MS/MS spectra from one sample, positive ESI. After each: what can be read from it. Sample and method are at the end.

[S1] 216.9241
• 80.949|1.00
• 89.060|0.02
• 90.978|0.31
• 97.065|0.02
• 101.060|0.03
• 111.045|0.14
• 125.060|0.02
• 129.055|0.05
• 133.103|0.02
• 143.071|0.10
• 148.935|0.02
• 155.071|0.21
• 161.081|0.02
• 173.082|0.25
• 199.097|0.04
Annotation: Reads as salt cluster ion (C2H2O4ClNa4+). Confidence 0.97. The spectrum may be mixed. It comes off at 20.5 min. CE 25.

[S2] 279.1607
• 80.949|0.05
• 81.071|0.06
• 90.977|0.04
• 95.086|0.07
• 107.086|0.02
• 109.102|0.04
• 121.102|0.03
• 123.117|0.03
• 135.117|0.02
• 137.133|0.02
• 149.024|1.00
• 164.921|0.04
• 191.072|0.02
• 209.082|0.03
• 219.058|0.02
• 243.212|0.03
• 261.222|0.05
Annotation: Ion C16H23O4+, likely [M+H]+ of C16H22O4; structure open. Confidence 0.92. The spectrum may be mixed. It comes off at 20.6 min. CE 25.
Annotated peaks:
  m/z 81.071 C6H9+
  m/z 95.086 C7H11+
  m/z 109.102 C8H13+
  m/z 149.024 C8H5O3+
Chance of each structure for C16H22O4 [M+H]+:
  Dibutyl phthalate, CCCCOC(=O)c1ccccc1C(=O)OCCCC 30%
  Diisobutyl phthalate, CC(C)COC(=O)c1ccccc1C(=O)OCC(C)C 8%
  other 62%

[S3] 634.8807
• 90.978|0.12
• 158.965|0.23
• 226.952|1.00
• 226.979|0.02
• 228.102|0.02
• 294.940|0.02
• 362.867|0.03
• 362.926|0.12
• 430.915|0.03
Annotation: Likely inorganic or metal-containing ion. Confidence 0.80. It comes off at 20.6 min. CE 25.

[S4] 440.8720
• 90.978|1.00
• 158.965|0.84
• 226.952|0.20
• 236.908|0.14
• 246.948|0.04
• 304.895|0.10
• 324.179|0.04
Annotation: Likely inorganic or metal-containing ion. Confidence 0.80. It comes off at 20.6 min. CE 25.

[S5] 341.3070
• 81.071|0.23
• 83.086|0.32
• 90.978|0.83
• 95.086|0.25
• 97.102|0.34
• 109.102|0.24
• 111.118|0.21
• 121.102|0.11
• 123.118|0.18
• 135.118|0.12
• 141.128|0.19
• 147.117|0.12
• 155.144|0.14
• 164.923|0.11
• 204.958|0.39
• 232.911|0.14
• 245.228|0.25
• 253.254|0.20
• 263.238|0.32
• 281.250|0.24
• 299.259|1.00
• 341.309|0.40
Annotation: Best ion formula, uncertain: C21H41O3+. Confidence 0.71. It comes off at 20.5 min. CE 25.
Annotated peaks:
  m/z 81.071 C6H9+
  m/z 83.086 C6H11+
  m/z 95.086 C7H11+
  m/z 97.102 C7H13+
  m/z 109.102 C8H13+
  m/z 111.118 C8H15+
  m/z 121.102 C9H13+
  m/z 123.118 C9H15+
  m/z 135.118 C10H15+
  m/z 141.128 C9H17O+
  m/z 147.117 C11H15+
  m/z 155.144 C10H19O+
  m/z 245.228 C18H29+ (C3H12O3 lost)
  m/z 253.254 C17H33O+ (C4H8O2 lost)
  m/z 263.238 C18H31O+ (C3H10O2 lost)
  m/z 281.250 C18H33O2+ (C3H8O lost)
  m/z 341.309 precursor
Chance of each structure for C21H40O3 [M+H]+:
  propyl 8-(3-octyloxiran-2-yl)octanoate, CCCCCCCCC1OC1CCCCCCCC(=O)OCCC 9%
  propan-2-yl 8-(3-octyloxiran-2-yl)octanoate, CCCCCCCCC1OC1CCCCCCCC(=O)OC(C)C 5%
  other 86%

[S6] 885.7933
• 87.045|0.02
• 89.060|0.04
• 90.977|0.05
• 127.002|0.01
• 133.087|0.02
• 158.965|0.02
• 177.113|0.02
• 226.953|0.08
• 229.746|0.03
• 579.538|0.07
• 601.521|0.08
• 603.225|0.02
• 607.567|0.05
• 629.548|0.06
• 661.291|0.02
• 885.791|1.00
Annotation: Ion C55H106NaO6+, likely [M+Na]+ of C55H106O6; structure open. Confidence 0.77. It comes off at 20.6 min. CE 25.
Annotated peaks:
  m/z 87.045 C4H7O2+
  m/z 127.002 C3H4NaO4+
  m/z 601.521 C37H70NaO4+
  m/z 607.567 C37H76NaO4+
  m/z 885.791 precursor

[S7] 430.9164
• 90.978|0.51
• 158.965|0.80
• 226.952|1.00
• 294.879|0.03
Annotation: Reads as salt cluster ion (C6H6O12Na7+). Confidence 0.84. It comes off at 20.5 min. CE 25.

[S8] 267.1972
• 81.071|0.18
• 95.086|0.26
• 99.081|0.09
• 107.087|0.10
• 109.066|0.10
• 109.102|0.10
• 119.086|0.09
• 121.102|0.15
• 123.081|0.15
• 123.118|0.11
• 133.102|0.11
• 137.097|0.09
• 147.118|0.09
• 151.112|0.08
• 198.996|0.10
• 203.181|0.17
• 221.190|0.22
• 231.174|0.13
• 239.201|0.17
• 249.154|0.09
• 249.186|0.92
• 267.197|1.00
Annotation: Ion formula C16H27O3+; adduct and structure open. It comes off at 20.6 min. CE 25.

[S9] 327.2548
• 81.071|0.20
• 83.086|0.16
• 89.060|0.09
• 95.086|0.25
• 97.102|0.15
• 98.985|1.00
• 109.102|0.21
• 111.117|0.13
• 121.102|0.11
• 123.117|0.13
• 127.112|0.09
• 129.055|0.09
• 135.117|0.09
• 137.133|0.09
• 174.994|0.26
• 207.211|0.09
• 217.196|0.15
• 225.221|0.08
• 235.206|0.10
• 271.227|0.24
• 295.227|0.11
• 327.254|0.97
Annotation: Ion formula C19H35O4+; adduct and structure open. This scan alone may not settle the call. It comes off at 20.5 min. CE 25.

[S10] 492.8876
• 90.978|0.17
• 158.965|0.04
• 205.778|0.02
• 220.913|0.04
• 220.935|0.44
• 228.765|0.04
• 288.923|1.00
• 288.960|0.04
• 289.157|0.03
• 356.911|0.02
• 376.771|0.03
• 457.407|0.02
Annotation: Likely inorganic or metal-containing ion. Confidence 0.80. It comes off at 20.6 min. CE 25.

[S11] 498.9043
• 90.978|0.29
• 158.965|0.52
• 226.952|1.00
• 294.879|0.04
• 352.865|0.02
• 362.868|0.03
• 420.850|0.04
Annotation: Reads as salt cluster ion (C7H3O10F6Na6+). Confidence 0.96. It comes off at 20.6 min. CE 25.

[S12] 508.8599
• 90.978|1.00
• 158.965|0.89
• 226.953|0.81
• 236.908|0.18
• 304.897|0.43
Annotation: Likely inorganic or metal-containing ion. Confidence 0.80. It comes off at 20.6 min. CE 25.

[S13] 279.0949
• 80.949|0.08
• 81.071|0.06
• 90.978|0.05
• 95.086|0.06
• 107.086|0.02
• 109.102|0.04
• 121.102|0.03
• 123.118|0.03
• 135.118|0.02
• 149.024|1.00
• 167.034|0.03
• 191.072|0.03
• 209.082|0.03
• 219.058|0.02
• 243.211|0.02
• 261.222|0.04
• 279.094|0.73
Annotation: Best ion formula, uncertain: C18H16OP+. This scan alone may not settle the call. Much of the strong signal is not assigned to this ion. The spectrum may be mixed. It comes off at 20.5 min. CE 25.

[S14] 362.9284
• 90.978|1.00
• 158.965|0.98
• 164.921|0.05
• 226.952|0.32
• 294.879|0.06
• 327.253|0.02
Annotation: Reads as salt cluster ion (C5H5O10Na6+). Confidence 0.94. It comes off at 20.6 min. CE 25.

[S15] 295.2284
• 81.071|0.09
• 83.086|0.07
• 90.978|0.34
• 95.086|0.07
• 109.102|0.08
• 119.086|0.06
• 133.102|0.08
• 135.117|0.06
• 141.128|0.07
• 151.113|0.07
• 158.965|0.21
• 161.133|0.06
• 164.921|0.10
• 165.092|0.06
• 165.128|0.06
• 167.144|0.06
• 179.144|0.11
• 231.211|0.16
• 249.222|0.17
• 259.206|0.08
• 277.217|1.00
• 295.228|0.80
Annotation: Ion C18H31O3+, likely [M+H]+ of C18H30O3; structure open. It comes off at 20.5 min. CE 25.

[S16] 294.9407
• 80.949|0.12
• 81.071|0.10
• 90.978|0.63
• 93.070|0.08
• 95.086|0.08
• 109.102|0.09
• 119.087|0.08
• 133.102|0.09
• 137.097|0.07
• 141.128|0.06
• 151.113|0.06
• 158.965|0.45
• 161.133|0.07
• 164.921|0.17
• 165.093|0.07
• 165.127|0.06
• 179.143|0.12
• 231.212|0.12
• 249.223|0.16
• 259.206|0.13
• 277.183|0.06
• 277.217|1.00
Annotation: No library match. No formula scored well. Fragments with one fitting formula: 93.070 C7H9+, 81.071 C6H9+. The spectrum may be mixed. It comes off at 20.6 min. CE 25.

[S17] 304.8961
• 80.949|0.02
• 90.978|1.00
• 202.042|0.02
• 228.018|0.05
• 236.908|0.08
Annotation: Likely inorganic or metal-containing ion. This scan alone may not settle the call. Confidence 0.78. It comes off at 20.5 min. CE 25.

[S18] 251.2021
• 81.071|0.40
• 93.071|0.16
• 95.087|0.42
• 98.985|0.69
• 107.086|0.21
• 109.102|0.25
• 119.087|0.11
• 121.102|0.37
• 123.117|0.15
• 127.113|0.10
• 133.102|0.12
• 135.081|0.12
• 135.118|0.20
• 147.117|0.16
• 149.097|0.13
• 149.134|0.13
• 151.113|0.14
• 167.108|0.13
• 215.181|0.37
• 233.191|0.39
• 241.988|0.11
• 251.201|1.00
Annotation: Ion formula C16H27O2+; adduct and structure open. Confidence 1.00. It comes off at 20.5 min. CE 25.
Annotated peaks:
  m/z 81.071 C6H9+
  m/z 93.071 C7H9+
  m/z 95.087 C7H11+
  m/z 107.086 C8H11+
  m/z 109.102 C8H13+
  m/z 119.087 C9H11+
  m/z 121.102 C9H13+
  m/z 123.117 C9H15+
  m/z 127.113 C8H15O+
  m/z 133.102 C10H13+
  m/z 135.081 C9H11O+
  m/z 135.118 C10H15+
  m/z 147.117 C11H15+
  m/z 149.097 C10H13O+
  m/z 149.134 C11H17+
  m/z 151.113 C10H15O+
  m/z 167.108 C10H15O2+ (C6H12 lost)
  m/z 215.181 C16H23+ (2 H2O lost)
  m/z 251.201 precursor

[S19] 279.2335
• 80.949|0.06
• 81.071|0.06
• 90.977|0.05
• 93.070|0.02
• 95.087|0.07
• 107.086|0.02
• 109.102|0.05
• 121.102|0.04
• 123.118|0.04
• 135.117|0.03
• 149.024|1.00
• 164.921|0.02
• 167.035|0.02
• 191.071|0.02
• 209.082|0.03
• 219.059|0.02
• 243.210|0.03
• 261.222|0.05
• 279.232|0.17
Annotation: Ion formula C18H31O2+; adduct and structure open. This scan alone may not settle the call. Much of the strong signal is not assigned to this ion. The spectrum may be mixed. It comes off at 20.5 min. CE 25.

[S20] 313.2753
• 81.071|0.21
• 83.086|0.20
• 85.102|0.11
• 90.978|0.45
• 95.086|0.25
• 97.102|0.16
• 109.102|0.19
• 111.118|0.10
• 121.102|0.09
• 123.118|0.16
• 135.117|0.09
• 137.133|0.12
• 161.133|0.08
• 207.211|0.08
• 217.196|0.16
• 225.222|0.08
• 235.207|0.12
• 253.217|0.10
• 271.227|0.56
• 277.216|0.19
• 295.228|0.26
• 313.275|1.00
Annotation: Ion formula C19H37O3+; adduct and structure open. Confidence 0.99. It comes off at 20.5 min. CE 25.
Annotated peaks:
  m/z 81.071 C6H9+
  m/z 83.086 C6H11+
  m/z 85.102 C6H13+
  m/z 95.086 C7H11+
  m/z 97.102 C7H13+
  m/z 109.102 C8H13+
  m/z 111.118 C8H15+
  m/z 121.102 C9H13+
  m/z 123.118 C9H15+
  m/z 135.117 C10H15+
  m/z 137.133 C10H17+
  m/z 161.133 C12H17+
  m/z 217.196 C16H25+ (C3H12O3 lost)
  m/z 313.275 precursor

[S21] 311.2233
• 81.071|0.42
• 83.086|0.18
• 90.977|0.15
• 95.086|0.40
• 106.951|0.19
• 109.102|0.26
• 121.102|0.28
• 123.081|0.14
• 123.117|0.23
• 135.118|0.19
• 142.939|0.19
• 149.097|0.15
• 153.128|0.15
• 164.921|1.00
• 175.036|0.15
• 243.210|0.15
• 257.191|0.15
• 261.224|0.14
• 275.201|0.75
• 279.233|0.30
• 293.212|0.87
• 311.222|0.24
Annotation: Ion formula C18H31O4+; adduct and structure open. The spectrum may be mixed. It comes off at 20.6 min. CE 25.

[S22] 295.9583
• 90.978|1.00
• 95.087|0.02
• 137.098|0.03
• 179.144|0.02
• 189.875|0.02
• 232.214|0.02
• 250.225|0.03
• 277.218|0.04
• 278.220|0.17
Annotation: Likely inorganic or metal-containing ion. Confidence 0.80. It comes off at 20.6 min. CE 25.

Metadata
Organism or sample type: Mus musculus
Acquired on: Thermo Q Exactive Plus Orbitrap
This injection: material: liver; time: 16 weeks; method: positive mode, reversed phase C18; genotype: wild type; treatment: normal diet; chromatography: Reversed phase; ACQUITY UPLC CSH C18 (100 x 2.1mm,1.7um)
Title: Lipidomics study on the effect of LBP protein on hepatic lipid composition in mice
